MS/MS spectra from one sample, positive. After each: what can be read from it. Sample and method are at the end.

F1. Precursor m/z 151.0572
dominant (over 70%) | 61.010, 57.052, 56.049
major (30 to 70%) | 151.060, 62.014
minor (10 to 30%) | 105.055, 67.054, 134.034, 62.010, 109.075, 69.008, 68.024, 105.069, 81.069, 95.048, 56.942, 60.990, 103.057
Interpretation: Fragments with one fitting formula: 105.069 C8H9+, 69.008 C2HN2O+, 68.024 C2H2N3+, 67.054 C5H7+, 56.049 C3H6N+. Observed at 1.9 min.

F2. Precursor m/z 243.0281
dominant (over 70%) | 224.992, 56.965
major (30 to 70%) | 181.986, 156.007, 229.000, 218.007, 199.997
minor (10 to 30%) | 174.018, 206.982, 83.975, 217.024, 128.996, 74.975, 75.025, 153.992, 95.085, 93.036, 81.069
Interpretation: Unknown. Observed at 1.9 min.

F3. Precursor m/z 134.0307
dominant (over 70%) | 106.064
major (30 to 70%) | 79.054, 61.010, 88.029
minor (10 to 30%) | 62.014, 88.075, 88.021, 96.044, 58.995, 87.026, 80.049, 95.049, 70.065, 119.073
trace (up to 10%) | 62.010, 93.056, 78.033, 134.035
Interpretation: No annotation. Observed at 1.9 min.

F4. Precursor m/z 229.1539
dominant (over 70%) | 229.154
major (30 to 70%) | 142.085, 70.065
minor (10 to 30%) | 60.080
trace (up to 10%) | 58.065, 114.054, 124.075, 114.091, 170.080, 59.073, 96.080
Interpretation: [M]+ of C11H21N2O3, probably Tmap, CC(C(=O)N1CCCC1C(=O)[O-])[N+](C)(C)C. Class: Carboxylic acids and derivatives. Observed at 1.9 min.
Peaks: 229.154 C11H21N2O3+ precursor; 170.080 C8H12NO3+ (C3H9N lost); 142.085 C7H12NO2+ (C4H9NO lost); 124.075 C7H10NO+; 114.091 C6H12NO+; 114.054 C5H8NO2+; 70.065 C4H8N+ pyrrolinium (proline/pyrrolidine immonium); 60.080 C3H10N+ protonated trimethylamine; 58.065 C3H8N+
Chance of each structure for C11H20N2O3 [M]+: 0.70 Tmap, CC(C(=O)N1CCCC1C(=O)[O-])[N+](C)(C)C; 0.30 not listed

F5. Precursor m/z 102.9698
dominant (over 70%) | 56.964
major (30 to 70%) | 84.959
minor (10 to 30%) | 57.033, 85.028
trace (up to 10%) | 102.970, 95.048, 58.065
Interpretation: Probably not a sample metabolite as such: calcium adduct ion, CaCH3O3+. Observed at 1.9 min.

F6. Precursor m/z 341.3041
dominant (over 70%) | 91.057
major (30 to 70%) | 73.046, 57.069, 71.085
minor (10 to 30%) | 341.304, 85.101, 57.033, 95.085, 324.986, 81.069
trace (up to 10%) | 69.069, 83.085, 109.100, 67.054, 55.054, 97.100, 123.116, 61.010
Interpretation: The ion is C21H41O3+. Some main peaks are unassigned, so the spectrum may be mixed. Observed at 1.9 min.

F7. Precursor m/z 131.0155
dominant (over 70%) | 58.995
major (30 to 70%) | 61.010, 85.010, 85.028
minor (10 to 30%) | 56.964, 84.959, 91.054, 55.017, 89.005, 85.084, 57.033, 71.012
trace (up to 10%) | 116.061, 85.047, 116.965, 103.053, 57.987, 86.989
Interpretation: Tentative composition C5H7O2S+. Observed at 1.9 min.
Peaks: 89.005 C3H5OS+ (C2H2O lost); 86.989 C3H3OS+ (C2H4O lost); 85.028 C4H5O2+ (CH2S lost); 85.010 C4H5S+ (CH2O2 lost); 71.012 C3H3O2+ (C2H4S lost); 61.010 C2H5S+ (C3H2O2 lost); 58.995 C2H3S+ (C3H4O2 lost); 57.033 C3H5O+ (C2H2OS lost); 55.017 C3H3O+ (C2H4OS lost)

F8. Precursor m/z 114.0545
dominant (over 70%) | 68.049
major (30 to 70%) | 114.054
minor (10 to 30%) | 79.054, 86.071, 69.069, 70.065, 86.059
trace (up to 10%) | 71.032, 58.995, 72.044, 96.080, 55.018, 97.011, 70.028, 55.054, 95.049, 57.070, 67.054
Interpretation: Likely formula C5H7NO2 ([M+H]+, ion C5H8NO2+). Observed at 1.9 min.
Peaks: 114.054 C5H8NO2+ precursor; 86.059 C4H8NO+ (CO lost); 72.044 C3H6NO+ (C2H2O lost); 70.065 C4H8N+ (CO2 lost); 70.028 C3H4NO+ (C2H4O lost); 68.049 C4H6N+ (CH2O2 lost); 55.054 C4H7+ (CHNO2 lost); 55.018 C3H3O+ (C2H5NO lost)

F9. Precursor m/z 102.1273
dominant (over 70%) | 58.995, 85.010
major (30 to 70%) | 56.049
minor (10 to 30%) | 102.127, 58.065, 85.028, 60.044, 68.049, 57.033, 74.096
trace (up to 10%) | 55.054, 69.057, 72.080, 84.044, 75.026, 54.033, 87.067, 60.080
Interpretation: Likely formula C6H15N ([M+H]+, ion C6H16N+). Some main peaks are unassigned, so the spectrum may be mixed. Observed at 1.9 min.

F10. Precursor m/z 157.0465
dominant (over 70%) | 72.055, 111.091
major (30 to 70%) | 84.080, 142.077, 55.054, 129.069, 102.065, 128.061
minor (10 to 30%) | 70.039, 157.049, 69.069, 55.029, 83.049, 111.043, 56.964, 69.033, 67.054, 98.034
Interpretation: Fragments with one fitting formula: 102.065 C3H8N3O+, 98.034 C3H4N3O+, 55.054 C4H7+, 55.029 C2H3N2+. Observed at 1.9 min.

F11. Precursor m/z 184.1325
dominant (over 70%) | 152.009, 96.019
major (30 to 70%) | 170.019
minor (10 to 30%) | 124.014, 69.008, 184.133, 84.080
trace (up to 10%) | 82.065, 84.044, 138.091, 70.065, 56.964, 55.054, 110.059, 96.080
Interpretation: The ion is C10H18NO2+. A better scan would help confirm this. Some main peaks are unassigned, so the spectrum may be mixed. Observed at 1.9 min.

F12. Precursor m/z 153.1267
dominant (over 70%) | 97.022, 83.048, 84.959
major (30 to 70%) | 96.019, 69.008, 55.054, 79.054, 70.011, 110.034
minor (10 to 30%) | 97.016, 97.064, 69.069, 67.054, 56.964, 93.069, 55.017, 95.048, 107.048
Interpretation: Likely formula C10H16O ([M+H]+, ion C10H17O+). Some main peaks are unassigned, so the spectrum may be mixed. Observed at 1.9 min.

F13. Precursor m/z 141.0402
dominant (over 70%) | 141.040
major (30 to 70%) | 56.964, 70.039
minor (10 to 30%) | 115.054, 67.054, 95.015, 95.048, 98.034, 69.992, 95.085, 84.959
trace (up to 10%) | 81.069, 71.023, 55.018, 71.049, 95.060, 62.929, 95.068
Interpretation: The ion is C4H5N4O2+. May be an in-source fragment. Observed at 1.9 min.

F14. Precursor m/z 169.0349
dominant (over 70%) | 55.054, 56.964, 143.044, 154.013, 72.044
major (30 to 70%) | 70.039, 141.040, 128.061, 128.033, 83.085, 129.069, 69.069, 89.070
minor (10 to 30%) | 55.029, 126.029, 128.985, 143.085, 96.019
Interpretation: Tentative composition C5H5N4O3+. Some main peaks are unassigned, so the spectrum may be mixed. Observed at 1.9 min.

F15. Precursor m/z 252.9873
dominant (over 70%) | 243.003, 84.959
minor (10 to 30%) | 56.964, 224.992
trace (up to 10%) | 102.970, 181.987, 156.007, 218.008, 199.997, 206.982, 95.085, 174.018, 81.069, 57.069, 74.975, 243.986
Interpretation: Probably not a sample metabolite as such: calcium adduct ion, CaC6H5N4O5+. Observed at 1.9 min.

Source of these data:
Organism: Homo sapiens
Acquired on: Orbitrap Fusion Lumos
Study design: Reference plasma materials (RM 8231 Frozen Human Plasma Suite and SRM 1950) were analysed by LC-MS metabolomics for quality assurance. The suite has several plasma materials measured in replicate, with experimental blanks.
Run details: extract: cold ethanol protein precipitation; group: suite 1 material C; material: plasma (NIST RM 8231 suite); method: C18 HSS T3, positive mode
Study: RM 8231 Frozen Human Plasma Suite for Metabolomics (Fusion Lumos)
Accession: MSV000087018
